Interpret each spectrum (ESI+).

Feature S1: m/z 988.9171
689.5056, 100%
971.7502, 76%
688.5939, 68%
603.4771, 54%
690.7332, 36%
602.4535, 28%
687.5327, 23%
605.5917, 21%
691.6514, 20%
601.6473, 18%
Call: Ion formula probably C63H122NO6+. This scan alone may not settle the call. Some main peaks are unassigned, so the spectrum may be mixed. Elutes at 1612 s.

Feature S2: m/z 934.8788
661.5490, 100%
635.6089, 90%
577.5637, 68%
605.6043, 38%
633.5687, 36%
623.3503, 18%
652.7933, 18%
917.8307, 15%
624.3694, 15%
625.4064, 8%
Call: Composition C59H116NO6+; not identified further. This scan alone may not settle the call. Elutes at 1614 s.

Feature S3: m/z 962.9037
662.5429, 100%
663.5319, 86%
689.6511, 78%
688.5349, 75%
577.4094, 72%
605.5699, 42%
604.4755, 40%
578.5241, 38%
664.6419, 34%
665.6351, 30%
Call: Ion formula probably C61H120NO6+. Some main peaks are unassigned, so the spectrum may be mixed. Elutes at 1616 s.

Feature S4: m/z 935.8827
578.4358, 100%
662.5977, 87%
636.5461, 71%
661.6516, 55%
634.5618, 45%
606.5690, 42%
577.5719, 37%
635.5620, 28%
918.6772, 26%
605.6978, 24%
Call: Ion formula probably C59H116NO6+. The selected precursor is its M+1 isotope peak. Elutes at 1618 s.

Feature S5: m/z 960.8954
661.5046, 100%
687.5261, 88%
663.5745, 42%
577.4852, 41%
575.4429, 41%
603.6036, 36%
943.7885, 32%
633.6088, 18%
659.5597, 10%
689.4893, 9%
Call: Ion formula probably C61H118NO6+. Some main peaks are unassigned, so the spectrum may be mixed. Elutes at 1619 s.

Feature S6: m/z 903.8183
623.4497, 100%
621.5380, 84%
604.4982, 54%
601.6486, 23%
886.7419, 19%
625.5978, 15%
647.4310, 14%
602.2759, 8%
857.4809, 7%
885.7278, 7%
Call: Ion formula probably C57H108NO6+. The selected precursor is its M+1 isotope peak. Elutes at 1633 s.

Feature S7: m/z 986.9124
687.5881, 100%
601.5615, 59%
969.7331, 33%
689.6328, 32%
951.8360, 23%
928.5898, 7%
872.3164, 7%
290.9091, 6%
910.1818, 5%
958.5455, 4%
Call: Ion formula probably C63H120NO6+. Elutes at 1650 s.
Peak assignments: m/z 687.5881 C44H79O5+

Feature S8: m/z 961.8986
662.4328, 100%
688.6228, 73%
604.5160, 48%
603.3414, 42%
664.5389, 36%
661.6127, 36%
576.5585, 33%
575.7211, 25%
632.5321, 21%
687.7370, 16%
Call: Ion formula probably C61H118NO6+. The selected precursor is its M+1 isotope peak. Elutes at 1655 s.

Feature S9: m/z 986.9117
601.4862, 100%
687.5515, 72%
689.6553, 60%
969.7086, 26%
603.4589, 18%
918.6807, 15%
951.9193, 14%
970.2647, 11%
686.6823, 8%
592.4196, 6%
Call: Ion formula probably C63H120NO6+. Some main peaks are unassigned, so the spectrum may be mixed. Elutes at 1657 s.

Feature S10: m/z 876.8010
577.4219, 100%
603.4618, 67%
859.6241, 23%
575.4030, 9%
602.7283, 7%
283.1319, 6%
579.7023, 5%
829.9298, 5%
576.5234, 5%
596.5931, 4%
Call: Ion formula probably C55H106NO6+. This scan alone may not settle the call. Some main peaks are unassigned, so the spectrum may be mixed. Elutes at 1660 s.

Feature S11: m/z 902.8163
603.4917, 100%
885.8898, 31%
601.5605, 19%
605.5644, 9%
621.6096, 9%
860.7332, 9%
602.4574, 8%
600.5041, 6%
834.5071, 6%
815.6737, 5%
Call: Ion formula probably C57H108NO6+. Elutes at 1662 s.
Peak assignments: m/z 601.5605 C40H73O3+

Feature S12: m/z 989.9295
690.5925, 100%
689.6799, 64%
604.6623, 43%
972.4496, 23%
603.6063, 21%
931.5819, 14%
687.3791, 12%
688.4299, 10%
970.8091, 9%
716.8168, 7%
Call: Ion formula probably C63H122NO6+. The selected precursor is its M+1 isotope peak. Elutes at 1669 s.

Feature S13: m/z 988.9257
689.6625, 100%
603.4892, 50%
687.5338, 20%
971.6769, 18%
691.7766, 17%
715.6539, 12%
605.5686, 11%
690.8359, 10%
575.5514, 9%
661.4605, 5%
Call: Ion formula probably C63H122NO6+. This scan alone may not settle the call. Elutes at 1671 s.
Peak assignments: m/z 715.6539 C47H87O4+

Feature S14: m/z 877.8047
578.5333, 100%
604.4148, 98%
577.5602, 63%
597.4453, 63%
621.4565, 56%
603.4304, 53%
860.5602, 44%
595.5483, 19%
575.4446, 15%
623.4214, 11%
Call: Ion formula probably C55H106NO6+. The selected precursor is its M+1 isotope peak. Elutes at 1673 s.

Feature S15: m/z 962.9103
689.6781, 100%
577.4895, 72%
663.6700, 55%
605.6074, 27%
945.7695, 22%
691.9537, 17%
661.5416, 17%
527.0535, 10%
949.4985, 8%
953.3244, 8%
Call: Ion formula probably C61H120NO6+. Elutes at 1678 s.
Peak assignments: m/z 689.6781 C46H89O3+; m/z 663.6700 C44H87O3+

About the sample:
Sample origin: Mus musculus
Mass spectrometer: LTQ-FT Thermo Scientific
Study design: Lipid droplets were isolated from hepatocytes of mice that were fed normal chow, fasted, or fed a high-fat diet. Lipidomic profiles of triacylglycerols and phospholipids were compared to see how nutritional stress changes the lipid droplet lipidome.
Preparation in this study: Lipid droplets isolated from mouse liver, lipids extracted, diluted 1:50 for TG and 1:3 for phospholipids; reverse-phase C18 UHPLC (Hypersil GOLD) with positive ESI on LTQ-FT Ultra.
Material: hepatocyte lipid droplets
Treatment: fasted, normal chow diet
Method: TG positive mode LC-MS, LTQ ion trap
Genotype: wild type
Dataset: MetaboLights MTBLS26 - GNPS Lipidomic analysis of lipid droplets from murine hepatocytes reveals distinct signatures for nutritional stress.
Keywords: murine
